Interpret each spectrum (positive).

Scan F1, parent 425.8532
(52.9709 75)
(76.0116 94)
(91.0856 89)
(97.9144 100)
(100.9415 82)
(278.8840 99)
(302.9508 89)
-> Reads as inorganic or metal-containing ion. (p = 0.65). Elutes at 1587 s. Energy setting: 55.

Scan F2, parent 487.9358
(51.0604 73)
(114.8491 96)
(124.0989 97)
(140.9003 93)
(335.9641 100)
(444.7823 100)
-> Reads as inorganic or metal-containing ion. (p = 0.65). Elutes at 1622 s. Energy setting: 55.

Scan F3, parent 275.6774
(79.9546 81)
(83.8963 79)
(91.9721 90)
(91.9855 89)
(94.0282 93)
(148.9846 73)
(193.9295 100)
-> Reads as inorganic or metal-containing ion. (p = 0.65). Elutes at 1540 s. Energy setting: 55.

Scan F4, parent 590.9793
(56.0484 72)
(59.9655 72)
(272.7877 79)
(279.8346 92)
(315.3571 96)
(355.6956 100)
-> Reads as inorganic or metal-containing ion. (p = 0.65). Elutes at 1523 s. Energy setting: 55.

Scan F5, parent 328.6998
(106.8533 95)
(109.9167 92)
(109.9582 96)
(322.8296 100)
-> Reads as inorganic or metal-containing ion. (p = 0.65). Elutes at 1710 s. Energy setting: 55.

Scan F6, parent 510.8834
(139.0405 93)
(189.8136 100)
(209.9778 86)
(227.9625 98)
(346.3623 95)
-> Reads as inorganic or metal-containing ion. (p = 0.65). Elutes at 1685 s. Energy setting: 55.

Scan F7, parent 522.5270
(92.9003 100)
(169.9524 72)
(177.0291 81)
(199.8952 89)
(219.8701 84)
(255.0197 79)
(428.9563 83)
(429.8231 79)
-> Reads as inorganic or metal-containing ion. (p = 0.65). Elutes at 1642 s. Energy setting: 55.

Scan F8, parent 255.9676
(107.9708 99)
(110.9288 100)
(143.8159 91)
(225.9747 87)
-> Reads as inorganic or metal-containing ion. (p = 0.65). Elutes at 1690 s. Energy setting: 55.

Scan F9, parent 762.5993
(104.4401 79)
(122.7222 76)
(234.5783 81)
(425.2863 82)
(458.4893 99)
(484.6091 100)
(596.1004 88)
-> Ion C42H85NO8P+, likely [M]+ of C42H85NO8P; structure open. Much of the strong signal is not assigned to this ion. Elutes at 1698 s. Energy setting: 55.

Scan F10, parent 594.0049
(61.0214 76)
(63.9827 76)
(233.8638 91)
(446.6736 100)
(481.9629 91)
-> Reads as inorganic or metal-containing ion. (p = 0.65). Elutes at 1589 s. Energy setting: 55.

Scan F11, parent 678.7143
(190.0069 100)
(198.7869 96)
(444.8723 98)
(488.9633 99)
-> Reads as inorganic or metal-containing ion. (p = 0.65). Elutes at 1663 s. Energy setting: 55.

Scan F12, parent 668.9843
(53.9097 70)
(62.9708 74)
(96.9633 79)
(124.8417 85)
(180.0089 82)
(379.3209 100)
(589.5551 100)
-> Reads as inorganic or metal-containing ion. (p = 0.65). Elutes at 1653 s. Energy setting: 55.

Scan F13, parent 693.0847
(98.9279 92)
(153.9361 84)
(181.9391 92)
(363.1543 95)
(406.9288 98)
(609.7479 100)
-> Reads as inorganic or metal-containing ion. (p = 0.65). Elutes at 1556 s. Energy setting: 55.

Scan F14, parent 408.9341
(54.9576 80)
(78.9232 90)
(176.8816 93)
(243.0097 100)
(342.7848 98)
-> Reads as inorganic or metal-containing ion. (p = 0.65). Elutes at 1646 s. Energy setting: 55.

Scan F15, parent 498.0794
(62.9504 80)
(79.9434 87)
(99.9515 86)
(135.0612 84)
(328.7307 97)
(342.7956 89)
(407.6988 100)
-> Reads as inorganic or metal-containing ion. (p = 0.65). Elutes at 1536 s. Energy setting: 55.

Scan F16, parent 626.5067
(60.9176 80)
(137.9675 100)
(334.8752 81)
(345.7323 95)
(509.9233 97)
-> Reads as inorganic or metal-containing ion. (p = 0.65). Elutes at 1565 s. Energy setting: 55.

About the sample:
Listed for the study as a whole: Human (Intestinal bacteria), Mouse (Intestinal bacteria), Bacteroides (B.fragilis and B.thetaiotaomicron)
Mass spectrometer: Thermo Q-Exactive HF
Study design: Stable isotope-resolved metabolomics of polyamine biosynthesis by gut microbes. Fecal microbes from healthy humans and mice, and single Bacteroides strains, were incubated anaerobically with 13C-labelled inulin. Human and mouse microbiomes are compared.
Time: 24 h
Material: microbial cells
Method: Fmoc-derivatization-LC-HRMS
Treatment: 13C-labelled inulin tracer
This injection: sample source: mouse feces
Study: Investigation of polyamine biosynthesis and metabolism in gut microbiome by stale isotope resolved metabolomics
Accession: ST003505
